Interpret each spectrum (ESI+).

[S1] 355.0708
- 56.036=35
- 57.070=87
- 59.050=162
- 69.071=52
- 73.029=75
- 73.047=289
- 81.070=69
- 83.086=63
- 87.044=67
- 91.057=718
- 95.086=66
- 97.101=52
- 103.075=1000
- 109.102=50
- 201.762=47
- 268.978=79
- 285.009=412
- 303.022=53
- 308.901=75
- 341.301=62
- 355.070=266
Reads as siloxane background ion. A better scan would help confirm this. tR 556 s.

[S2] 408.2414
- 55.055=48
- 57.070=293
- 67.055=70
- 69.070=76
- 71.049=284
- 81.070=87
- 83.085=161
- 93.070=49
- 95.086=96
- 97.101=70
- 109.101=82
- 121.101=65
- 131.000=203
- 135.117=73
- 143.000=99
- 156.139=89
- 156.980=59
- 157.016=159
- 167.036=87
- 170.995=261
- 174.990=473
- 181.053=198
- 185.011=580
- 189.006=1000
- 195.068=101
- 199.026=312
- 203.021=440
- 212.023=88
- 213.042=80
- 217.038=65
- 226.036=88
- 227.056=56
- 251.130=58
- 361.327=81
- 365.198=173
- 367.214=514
By mass alone: 156.139 C9H18NO+, 135.117 C10H15+, 121.101 C9H13+, 109.101 C8H13+, 97.101 C7H13+, 95.086 C7H11+, 83.085 C6H11+, 81.070 C6H9+, 71.049 C4H7O+, 69.070 C5H9+, 67.055 C5H7+, 57.070 C4H9+. Candidate ion formulas, none certain: C19H38NO6S+ 0.18. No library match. tR 554 s.

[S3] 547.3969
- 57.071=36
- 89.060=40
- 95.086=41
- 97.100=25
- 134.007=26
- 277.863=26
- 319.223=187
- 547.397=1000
Tentative composition C31H56NaO6+. tR 555 s.
Peaks:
- 57.071 C4H9+
- 95.086 C7H11+
- 97.100 C7H13+
- 319.223 C18H32NaO3+
- 547.397 precursor

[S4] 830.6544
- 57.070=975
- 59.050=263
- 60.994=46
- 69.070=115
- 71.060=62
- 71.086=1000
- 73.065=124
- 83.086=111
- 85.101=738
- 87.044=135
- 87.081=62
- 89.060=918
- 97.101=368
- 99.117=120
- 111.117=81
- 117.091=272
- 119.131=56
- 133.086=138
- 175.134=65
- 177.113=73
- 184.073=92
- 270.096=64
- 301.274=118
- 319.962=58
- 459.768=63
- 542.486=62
Tentative composition C43H92NO13+. tR 555 s.
Peaks:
- 57.070 C4H9+
- 59.050 C3H7O+
- 69.070 C5H9+
- 71.086 C5H11+
- 73.065 C4H9O+
- 83.086 C6H11+
- 85.101 C6H13+
- 87.044 C4H7O2+
- 87.081 C5H11O+
- 89.060 C4H9O2+
- 97.101 C7H13+
- 99.117 C7H15+
- 111.117 C8H15+
- 117.091 C6H13O2+
- 133.086 C6H13O3+
- 175.134 C9H19O3+
- 177.113 C8H17O4+
- 270.096 C12H16NO6+
- 301.274 C18H37O3+

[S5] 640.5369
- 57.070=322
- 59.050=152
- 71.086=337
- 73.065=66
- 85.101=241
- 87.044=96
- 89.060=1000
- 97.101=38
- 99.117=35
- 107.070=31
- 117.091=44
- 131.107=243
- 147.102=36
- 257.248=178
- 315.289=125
C34H74NO9+; most likely C34H70O9 as [M+NH4]+. No structure assigned. Likely class: Organooxygen compounds. tR 554 s.
Ranked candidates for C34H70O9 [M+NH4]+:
- 0.24 CCCCCCCCCCCCOCC(C)OCC(C)OCC(C)OCC(C)OCC(C)OCC(C)OCCOCCO
- 0.04 CCCCCCCCCCCCCOCC(C)OCC(C)OCC(C)OCC(C)OCC(C)OCCOCCOCCO
- 0.72 other
Peaks:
- 57.070 C4H9+
- 59.050 C3H7O+
- 71.086 C5H11+
- 73.065 C4H9O+
- 85.101 C6H13+
- 87.044 C4H7O2+
- 117.091 C6H13O2+
- 131.107 C7H15O2+
- 257.248 C16H33O2+
- 315.289 C19H39O3+

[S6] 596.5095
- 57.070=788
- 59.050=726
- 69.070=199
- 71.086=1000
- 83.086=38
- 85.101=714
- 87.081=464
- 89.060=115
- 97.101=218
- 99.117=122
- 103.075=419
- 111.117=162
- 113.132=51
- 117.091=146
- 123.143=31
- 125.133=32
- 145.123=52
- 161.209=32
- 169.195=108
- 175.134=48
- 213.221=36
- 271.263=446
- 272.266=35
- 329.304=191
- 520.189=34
Tentatively CCCCCCCCCCCCCOCC(C)OCC(C)OCC(C)OCC(C)OCC(C)OCCOCCO or a related isomer (C32H66O8, [M+NH4]+). Likely class: Organooxygen compounds. tR 558 s.
Ranked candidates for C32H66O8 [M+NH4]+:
- 0.25 CCCCCCCCCCCCCOCC(C)OCC(C)OCC(C)OCC(C)OCC(C)OCCOCCO
- 0.03 CCCCCCCCCCCCCCOCC(C)OCC(C)OCC(C)OCC(C)OCCOCCOCCO
- 0.72 other
Peaks:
- 57.070 C4H9+
- 59.050 C3H7O+
- 69.070 C5H9+
- 71.086 C5H11+
- 85.101 C6H13+
- 87.081 C5H11O+
- 97.101 C7H13+
- 99.117 C7H15+
- 103.075 C5H11O2+
- 111.117 C8H15+
- 113.132 C8H17+
- 117.091 C6H13O2+
- 145.123 C8H17O2+
- 169.195 C12H25+
- 175.134 C9H19O3+
- 271.263 C17H35O2+

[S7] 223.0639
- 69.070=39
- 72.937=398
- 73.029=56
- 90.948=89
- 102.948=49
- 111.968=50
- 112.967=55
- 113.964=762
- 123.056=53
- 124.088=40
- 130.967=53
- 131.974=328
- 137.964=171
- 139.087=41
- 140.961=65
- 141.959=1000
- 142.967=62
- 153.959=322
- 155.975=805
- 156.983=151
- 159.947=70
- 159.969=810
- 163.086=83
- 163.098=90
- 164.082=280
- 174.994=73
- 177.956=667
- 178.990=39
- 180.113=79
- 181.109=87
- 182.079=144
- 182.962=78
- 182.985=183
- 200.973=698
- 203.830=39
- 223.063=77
Reads as inorganic or metal-containing ion. tR 555 s.

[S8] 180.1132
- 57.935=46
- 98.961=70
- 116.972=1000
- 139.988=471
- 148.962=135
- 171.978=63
Tentative composition C9H14N3O+. This ion alone may not settle the call. Some main peaks are unassigned, so the spectrum may be mixed. tR 560 s.

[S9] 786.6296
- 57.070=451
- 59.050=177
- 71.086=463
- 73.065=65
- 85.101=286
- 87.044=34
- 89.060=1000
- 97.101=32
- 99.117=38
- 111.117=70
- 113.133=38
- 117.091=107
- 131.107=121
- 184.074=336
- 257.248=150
By mass alone: 131.107 C7H15O2+, 117.091 C6H13O2+, 111.117 C8H15+, 89.060 C4H9O2+, 85.101 C6H13+, 73.065 C4H9O+, 71.086 C5H11+, 59.050 C3H7O+, 57.070 C4H9+. Often a marker: 89.060 (polyethylene glycol unit); isomers are possible. Formula: undetermined. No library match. tR 556 s.

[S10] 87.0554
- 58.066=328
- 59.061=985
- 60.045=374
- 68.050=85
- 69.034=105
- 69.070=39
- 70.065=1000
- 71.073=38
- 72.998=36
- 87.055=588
C3H7N2O+; most likely C3H6N2O as [M+H]+. No structure assigned. tR 555 s.

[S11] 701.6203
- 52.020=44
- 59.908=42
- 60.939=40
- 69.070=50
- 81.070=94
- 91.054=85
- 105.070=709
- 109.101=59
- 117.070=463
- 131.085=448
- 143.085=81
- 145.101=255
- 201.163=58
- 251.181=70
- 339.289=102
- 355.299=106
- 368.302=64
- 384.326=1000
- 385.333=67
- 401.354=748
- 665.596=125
Tentatively CCCCCCC(O)CCCCCCCCCCC(=O)NCc1cccc(CNC(=O)CCCCCCCCCCC(O)CCCCCC)c1 or a related isomer (C44H80N2O4, [M+H]+). Likely class: Fatty Acyls. tR 560 s.
Ranked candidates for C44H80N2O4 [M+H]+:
- 0.51 CCCCCCC(O)CCCCCCCCCCC(=O)NCc1cccc(CNC(=O)CCCCCCCCCCC(O)CCCCCC)c1
- 0.49 other
Peaks:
- 69.070 C5H9+
- 81.070 C6H9+
- 91.054 C7H7+
- 105.070 C8H9+
- 109.101 C8H13+
- 117.070 C9H9+
- 131.085 C10H11+
- 143.085 C11H11+
- 145.101 C11H13+
- 201.163 C15H21+
- 339.289 C21H39O3+
- 355.299 C25H39O+
- 384.326 C26H42NO+
- 385.333 C23H45O4+
- 401.354 C26H45N2O+
- 665.596 C44H77N2O2+

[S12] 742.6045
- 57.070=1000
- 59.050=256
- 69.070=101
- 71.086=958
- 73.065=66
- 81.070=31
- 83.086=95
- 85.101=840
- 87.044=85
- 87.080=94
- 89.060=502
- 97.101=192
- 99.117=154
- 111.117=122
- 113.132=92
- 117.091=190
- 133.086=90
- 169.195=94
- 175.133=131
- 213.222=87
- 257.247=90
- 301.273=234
C39H84NO11+; most likely C39H80O11 as [M+NH4]+. No structure assigned. Likely class: Organooxygen compounds. tR 560 s.
Ranked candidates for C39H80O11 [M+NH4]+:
- 0.05 CCCCCCCCCCCCOCCOCCOCCOCCOCCOCCOCCOCCOCCOCCOCCCCCCC
- 0.05 CCCCCCCCCCCCOCCOCCOCCOCC(C)OCC(C)OCC(C)OCC(C)OCC(C)OCC(C)OCC(C)O (in silico)
- 0.03 CCCCCCCCCCCCOCC(C)OCC(C)OCC(C)OCC(C)OCC(C)OCC(C)OCC(C)OCCOCCOCCO (in silico)
- 0.87 other
Peaks:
- 57.070 C4H9+
- 59.050 C3H7O+
- 69.070 C5H9+
- 71.086 C5H11+
- 73.065 C4H9O+
- 83.086 C6H11+
- 85.101 C6H13+
- 87.044 C4H7O2+
- 87.080 C5H11O+
- 97.101 C7H13+
- 99.117 C7H15+
- 111.117 C8H15+
- 113.132 C8H17+
- 117.091 C6H13O2+
- 169.195 C12H25+
- 175.133 C9H19O3+
- 213.222 C14H29O+
- 257.247 C16H33O2+
- 301.273 C18H37O3+

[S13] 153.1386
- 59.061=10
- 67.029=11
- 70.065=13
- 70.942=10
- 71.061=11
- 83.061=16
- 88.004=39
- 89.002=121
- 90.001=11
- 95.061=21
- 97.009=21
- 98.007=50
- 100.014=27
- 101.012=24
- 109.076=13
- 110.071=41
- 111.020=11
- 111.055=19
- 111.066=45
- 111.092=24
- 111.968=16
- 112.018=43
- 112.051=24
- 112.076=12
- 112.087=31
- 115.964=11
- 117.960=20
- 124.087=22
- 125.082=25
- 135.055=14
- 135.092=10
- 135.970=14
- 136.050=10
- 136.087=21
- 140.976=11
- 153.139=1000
Tentative composition C9H17N2+. This ion alone may not settle the call. tR 559 s.

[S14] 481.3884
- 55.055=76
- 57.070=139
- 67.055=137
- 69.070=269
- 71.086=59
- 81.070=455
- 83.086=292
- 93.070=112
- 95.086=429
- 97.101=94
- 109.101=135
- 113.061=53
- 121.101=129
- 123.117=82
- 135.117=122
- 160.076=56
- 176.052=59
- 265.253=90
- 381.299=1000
Tentative composition C29H53O5+. tR 557 s.
Peaks:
- 55.055 C4H7+
- 57.070 C4H9+
- 67.055 C5H7+
- 69.070 C5H9+
- 71.086 C5H11+
- 81.070 C6H9+
- 83.086 C6H11+
- 93.070 C7H9+
- 95.086 C7H11+
- 97.101 C7H13+
- 109.101 C8H13+
- 121.101 C9H13+
- 123.117 C9H15+
- 135.117 C10H15+
- 265.253 C18H33O+
- 381.299 C23H41O4+

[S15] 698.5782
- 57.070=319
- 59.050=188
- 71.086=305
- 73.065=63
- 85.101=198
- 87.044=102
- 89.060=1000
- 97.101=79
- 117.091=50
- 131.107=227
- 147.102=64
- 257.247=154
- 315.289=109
Tentatively CCCCCCCCCCCCCCOCC(C)OCC(C)OCC(C)OCC(C)OCC(C)OCCOCCOCCOCCO or a related isomer (C37H76O10, [M+NH4]+). Likely class: Organooxygen compounds. tR 563 s.
Peaks:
- 57.070 C4H9+
- 59.050 C3H7O+
- 71.086 C5H11+
- 73.065 C4H9O+
- 85.101 C6H13+
- 87.044 C4H7O2+
- 97.101 C7H13+
- 117.091 C6H13O2+
- 131.107 C7H15O2+
- 147.102 C7H15O3+
- 257.247 C16H33O2+
- 315.289 C19H39O3+

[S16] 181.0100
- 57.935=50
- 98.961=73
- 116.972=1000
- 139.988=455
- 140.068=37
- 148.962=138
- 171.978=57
Reads as inorganic or metal-containing ion. tR 556 s.

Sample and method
Species: Escherichia coli
Instrument: Q Exactive
Preparation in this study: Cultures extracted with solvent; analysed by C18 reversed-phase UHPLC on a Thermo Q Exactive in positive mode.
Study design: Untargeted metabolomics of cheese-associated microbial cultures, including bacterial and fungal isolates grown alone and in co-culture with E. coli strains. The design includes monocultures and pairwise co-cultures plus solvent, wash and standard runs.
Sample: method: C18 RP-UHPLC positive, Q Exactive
Dataset: cheese cultures - Jan 2018
